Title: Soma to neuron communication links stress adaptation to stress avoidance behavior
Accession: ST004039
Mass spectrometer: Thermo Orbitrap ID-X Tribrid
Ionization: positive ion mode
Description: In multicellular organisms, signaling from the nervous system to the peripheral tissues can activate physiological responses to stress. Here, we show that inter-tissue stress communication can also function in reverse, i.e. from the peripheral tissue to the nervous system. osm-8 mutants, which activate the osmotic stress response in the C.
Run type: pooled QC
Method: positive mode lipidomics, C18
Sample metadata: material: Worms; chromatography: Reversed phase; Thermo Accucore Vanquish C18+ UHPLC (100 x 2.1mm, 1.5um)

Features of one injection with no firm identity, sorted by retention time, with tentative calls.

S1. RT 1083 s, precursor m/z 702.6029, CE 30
87.044;33 C4H7O2+, 89.060;92, 114.114;21, 133.086;88, 191.195;25, 383.352;100 C24H47O3+
Assignment: Best ion formula, uncertain: C44H80NO5+.

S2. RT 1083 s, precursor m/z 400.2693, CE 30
88.112;100 C5H14N+, 100.510;22, 102.128;48 C6H16N+, 375.066;25
Assignment: Best ion formula, uncertain: C21H38NO6+. Another ion of the same compound would help confirm this. Confidence 0.77. The spectrum may be mixed.

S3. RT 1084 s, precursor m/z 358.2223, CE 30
59.060;23, 88.112;100 C5H14N+, 102.127;23 C6H16N+, 164.910;20, 260.742;23
Assignment: Best ion formula, uncertain: C18H32NO6+. A better scan would help confirm this. Confidence 0.71. The spectrum may be mixed.

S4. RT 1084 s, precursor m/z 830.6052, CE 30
92.290;4, 125.235;4, 184.073;32 C5H15NO4P+, 830.605;100 precursor
Assignment: Best ion formula, uncertain: C49H85NO7P+.

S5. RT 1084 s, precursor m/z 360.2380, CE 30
51.812;24, 68.361;21, 88.112;100 C5H14N+, 168.153;24, 168.686;22
Assignment: Best ion formula, uncertain: C18H34NO6+. A better scan would help confirm this. Confidence 0.87. The spectrum may be mixed.

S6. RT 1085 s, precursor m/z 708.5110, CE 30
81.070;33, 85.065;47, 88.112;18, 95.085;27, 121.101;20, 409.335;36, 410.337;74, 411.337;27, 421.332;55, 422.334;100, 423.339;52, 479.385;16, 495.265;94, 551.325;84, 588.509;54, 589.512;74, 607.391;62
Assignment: Low-mass fragments fit 121.101 C9H13+, 95.085 C7H11+, 88.112 C5H14N+, 85.065 C5H9O+, 81.070 C6H9+. Formula: undetermined. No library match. The spectrum may be mixed.

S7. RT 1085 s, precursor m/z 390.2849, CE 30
57.070;12 C4H9+, 70.099;2, 71.085;12 C5H11+, 74.097;4, 88.112;8 C5H14N+, 118.941;3, 149.023;100 C8H5O3+, 165.075;2, 167.034;10 C8H7O4+, 263.809;2
Assignment: Best ion formula, uncertain: C20H40NO6+. Another ion of the same compound would help confirm this. Confidence 0.58. The spectrum may be mixed.

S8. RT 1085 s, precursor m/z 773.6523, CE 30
149.045;21, 184.074;100 C5H15NO4P+, 225.043;24, 250.252;22 C17H32N+, 299.059;29, 336.182;20, 482.568;21, 614.632;30, 632.633;32 C42H82NO2+ (loss of C2H8NO4P)
Assignment: Best ion formula, uncertain: C44H90N2O6P+. Confidence 0.80. The spectrum may be mixed.

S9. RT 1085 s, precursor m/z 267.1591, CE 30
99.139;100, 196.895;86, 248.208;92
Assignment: Best ion formula, uncertain: C15H23O4+. A better scan would help confirm this. Much of the strong signal is not assigned to this ion.

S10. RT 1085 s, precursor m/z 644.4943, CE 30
89.060;100 C4H9O2+, 133.086;71 C6H13O3+, 420.256;27, 459.276;21
Assignment: Tentatively CCCCCCCCCCCCOCCOCCOCCOCCOCCOCCOCCOCCOCCOCCO or a related isomer (C32H66O11, [M+NH4]+). Likely class: Organooxygen compounds. Confidence 0.52.
Possible structures for C32H66O11 [M+NH4]+ (probability): CCCCCCCCCCCCOCCOCCOCCOCCOCCOCCOCCOCCOCCOCCO 0.52; CCCCCCOCCOCCOCCOCCOCCOCCOCCOCCOCCOCCOCCCCCC 0.08; CCCCCCCOCCOCCOCCOCCOCCOCCOCCOCCOCCOCCOCCCCC 0.07; other 0.33

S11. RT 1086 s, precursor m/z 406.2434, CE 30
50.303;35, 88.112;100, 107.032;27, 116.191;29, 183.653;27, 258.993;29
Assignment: Best ion formula, uncertain: C19H36NO8+. A better scan would help confirm this. Much of the strong signal is not assigned to this ion.

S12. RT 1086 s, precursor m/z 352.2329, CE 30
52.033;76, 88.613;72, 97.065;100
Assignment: Best ion formula, uncertain: C16H34NO7+. Another ion of the same compound would help confirm this. Much of the strong signal is not assigned to this ion.

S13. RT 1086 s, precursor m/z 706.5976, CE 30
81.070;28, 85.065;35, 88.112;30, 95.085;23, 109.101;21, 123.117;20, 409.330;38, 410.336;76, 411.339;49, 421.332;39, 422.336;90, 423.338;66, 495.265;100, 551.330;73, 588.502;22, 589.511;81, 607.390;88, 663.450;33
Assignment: Best ion formula, uncertain: C43H80NO6+.

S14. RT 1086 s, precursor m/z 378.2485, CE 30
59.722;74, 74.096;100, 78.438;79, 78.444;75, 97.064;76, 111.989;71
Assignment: Best ion formula, uncertain: C18H36NO7+. A better scan would help confirm this. Much of the strong signal is not assigned to this ion. The spectrum may be mixed.

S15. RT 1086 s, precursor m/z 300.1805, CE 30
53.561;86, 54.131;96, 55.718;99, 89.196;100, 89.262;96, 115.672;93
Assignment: Composition C15H26NO5+; not identified further. A better scan would help confirm this. Much of the strong signal is not assigned to this ion.
